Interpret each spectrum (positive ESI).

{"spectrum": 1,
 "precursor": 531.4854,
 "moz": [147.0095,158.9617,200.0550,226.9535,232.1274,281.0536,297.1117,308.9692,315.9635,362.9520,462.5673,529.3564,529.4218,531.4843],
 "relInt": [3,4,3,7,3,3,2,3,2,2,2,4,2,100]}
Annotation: Ion formula probably C32H64N2NaO2+. Another ion of the same compound would help confirm this. RT 9.7 min.

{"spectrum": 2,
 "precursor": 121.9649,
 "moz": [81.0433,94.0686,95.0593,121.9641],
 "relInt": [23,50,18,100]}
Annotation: Reads as inorganic or metal-containing ion. This scan alone may not settle the call. RT 9.8 min.

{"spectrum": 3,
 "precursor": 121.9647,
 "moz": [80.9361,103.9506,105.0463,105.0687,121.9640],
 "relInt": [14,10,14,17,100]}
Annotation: Reads as inorganic or metal-containing ion. This scan alone may not settle the call. RT 9.8 min.

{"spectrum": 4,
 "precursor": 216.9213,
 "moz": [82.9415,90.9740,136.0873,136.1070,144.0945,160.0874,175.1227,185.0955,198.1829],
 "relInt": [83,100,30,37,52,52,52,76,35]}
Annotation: Ion formula probably C5H4Cl3O3+. This scan alone may not settle the call. RT 9.9 min.

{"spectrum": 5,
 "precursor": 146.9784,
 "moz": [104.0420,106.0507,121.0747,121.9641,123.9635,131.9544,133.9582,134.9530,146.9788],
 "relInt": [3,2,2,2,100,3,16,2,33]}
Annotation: Reads as inorganic or metal-containing ion. RT 9.9 min.

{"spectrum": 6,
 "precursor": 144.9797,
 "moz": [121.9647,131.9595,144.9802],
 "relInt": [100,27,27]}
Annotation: Reads as inorganic or metal-containing ion. RT 9.9 min.

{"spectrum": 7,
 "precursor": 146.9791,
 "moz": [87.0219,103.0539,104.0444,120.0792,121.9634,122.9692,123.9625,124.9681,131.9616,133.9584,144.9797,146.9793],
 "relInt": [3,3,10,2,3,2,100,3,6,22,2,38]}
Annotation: Reads as inorganic or metal-containing ion. RT 10.0 min.

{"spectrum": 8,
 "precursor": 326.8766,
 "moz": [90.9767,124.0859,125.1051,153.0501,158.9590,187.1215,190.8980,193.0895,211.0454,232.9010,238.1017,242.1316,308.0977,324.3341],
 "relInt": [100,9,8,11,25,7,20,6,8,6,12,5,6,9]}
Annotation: Reads as inorganic or metal-containing ion. RT 10.0 min.

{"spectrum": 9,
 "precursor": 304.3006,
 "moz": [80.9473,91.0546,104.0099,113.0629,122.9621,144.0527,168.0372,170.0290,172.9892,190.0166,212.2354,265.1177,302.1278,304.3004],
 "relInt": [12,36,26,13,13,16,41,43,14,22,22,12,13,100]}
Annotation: Ion formula probably C21H38N+. Much of the strong signal is not assigned to this ion. RT 10.0 min.

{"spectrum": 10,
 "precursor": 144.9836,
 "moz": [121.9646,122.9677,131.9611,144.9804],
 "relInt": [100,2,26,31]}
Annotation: Ion formula probably C5H2N2NaS+. This scan alone may not settle the call. Much of the strong signal is not assigned to this ion. RT 10.1 min.

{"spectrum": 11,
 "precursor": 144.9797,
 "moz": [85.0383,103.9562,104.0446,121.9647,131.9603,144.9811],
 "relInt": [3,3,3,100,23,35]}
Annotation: Reads as inorganic or metal-containing ion. RT 10.1 min.

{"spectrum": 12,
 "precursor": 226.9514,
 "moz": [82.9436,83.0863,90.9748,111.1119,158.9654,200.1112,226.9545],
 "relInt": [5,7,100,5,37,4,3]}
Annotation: Probably not a sample metabolite as such: salt cluster ion, C3HO4F3Na3+. RT 10.1 min.

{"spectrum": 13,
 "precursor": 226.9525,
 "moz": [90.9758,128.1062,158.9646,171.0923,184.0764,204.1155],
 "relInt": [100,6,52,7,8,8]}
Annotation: Probably not a sample metabolite as such: salt cluster ion, C3HO4F3Na3+. This scan alone may not settle the call. RT 10.2 min.

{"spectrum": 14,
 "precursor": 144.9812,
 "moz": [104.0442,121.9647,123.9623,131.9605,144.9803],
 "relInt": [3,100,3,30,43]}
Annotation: Reads as inorganic or metal-containing ion. RT 10.2 min.

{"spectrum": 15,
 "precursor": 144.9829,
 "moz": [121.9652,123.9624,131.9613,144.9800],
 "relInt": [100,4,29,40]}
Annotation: Reads as inorganic or metal-containing ion. RT 10.2 min.

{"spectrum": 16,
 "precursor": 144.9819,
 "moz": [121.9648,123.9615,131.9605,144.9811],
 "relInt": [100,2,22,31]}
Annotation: Reads as inorganic or metal-containing ion. RT 10.2 min.

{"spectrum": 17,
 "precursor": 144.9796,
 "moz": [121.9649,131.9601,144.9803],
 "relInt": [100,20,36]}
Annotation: Reads as inorganic or metal-containing ion. This scan alone may not settle the call. RT 10.3 min.

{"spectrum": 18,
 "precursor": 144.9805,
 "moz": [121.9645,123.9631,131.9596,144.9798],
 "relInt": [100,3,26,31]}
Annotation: Reads as inorganic or metal-containing ion. RT 10.3 min.

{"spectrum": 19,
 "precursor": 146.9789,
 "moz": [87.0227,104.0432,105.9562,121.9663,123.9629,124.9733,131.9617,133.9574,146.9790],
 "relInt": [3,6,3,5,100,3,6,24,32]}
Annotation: Reads as inorganic or metal-containing ion. RT 10.3 min.

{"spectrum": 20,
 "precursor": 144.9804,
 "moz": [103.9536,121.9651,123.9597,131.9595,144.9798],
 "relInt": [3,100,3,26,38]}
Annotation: Reads as inorganic or metal-containing ion. RT 10.3 min.

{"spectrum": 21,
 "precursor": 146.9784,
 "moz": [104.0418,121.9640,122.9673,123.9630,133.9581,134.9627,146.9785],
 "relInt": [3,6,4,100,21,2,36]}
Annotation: Reads as inorganic or metal-containing ion. RT 10.4 min.

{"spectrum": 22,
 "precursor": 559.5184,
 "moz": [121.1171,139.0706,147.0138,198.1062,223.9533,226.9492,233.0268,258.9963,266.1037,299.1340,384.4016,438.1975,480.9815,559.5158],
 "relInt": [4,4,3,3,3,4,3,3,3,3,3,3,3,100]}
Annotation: Ion formula probably C34H68N2NaO2+. Another ion of the same compound would help confirm this. RT 10.5 min.

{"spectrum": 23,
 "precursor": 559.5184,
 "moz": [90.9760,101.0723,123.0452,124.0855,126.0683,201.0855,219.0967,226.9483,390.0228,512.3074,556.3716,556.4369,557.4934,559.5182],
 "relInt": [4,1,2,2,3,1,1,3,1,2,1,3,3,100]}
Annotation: Ion formula probably C34H68N2NaO2+. Another ion of the same compound would help confirm this. RT 10.5 min.

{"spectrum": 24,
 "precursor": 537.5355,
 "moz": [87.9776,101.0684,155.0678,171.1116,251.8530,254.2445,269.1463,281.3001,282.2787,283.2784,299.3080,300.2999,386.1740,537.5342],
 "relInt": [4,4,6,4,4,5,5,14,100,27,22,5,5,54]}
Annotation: Tentatively N-[2-(hexadecanoylamino)ethyl]hexadecanamide, CCCCCCCCCCCCCCCC(=O)NCCNC(=O)CCCCCCCCCCCCCCC or a related isomer (C34H68N2O2, [M+H]+). Class: Fatty Acyls. This scan alone may not settle the call. RT 10.5 min.
Assigned peaks: 537.5342: C34H69N2O2+ precursor; 282.2787: C18H36NO+; 171.1116: C8H15N2O2+
Possible structures for C34H68N2O2 [M+H]+ (probability): N-[2-(hexadecanoylamino)ethyl]hexadecanamide, CCCCCCCCCCCCCCCC(=O)NCCNC(=O)CCCCCCCCCCCCCCC: 0.59; other: 0.41

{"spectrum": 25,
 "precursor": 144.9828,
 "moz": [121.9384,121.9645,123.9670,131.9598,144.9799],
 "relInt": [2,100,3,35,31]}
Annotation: Reads as inorganic or metal-containing ion. RT 10.5 min.

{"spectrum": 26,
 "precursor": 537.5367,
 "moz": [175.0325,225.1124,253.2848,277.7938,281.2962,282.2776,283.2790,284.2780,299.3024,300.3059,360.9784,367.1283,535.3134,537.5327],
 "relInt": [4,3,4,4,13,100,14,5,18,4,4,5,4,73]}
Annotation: Tentatively N-[2-(hexadecanoylamino)ethyl]hexadecanamide, CCCCCCCCCCCCCCCC(=O)NCCNC(=O)CCCCCCCCCCCCCCC or a related isomer (C34H68N2O2, [M+H]+). Class: Fatty Acyls. RT 10.5 min.
Assigned peaks: 537.5327: C34H69N2O2+ precursor; 282.2776: C18H36NO+; 281.2962: C18H37N2+
Possible structures for C34H68N2O2 [M+H]+ (probability): N-[2-(hexadecanoylamino)ethyl]hexadecanamide, CCCCCCCCCCCCCCCC(=O)NCCNC(=O)CCCCCCCCCCCCCCC: 0.68; other: 0.32

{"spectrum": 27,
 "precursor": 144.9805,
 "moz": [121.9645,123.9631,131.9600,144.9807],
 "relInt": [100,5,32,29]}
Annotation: Reads as inorganic or metal-containing ion. RT 10.5 min.

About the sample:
Species: Homo sapiens
MS platform: maXis
Study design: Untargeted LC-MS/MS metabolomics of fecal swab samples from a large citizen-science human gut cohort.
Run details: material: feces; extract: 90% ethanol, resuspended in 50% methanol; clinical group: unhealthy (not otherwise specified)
Title: AmericanGut3K dataset
MassIVE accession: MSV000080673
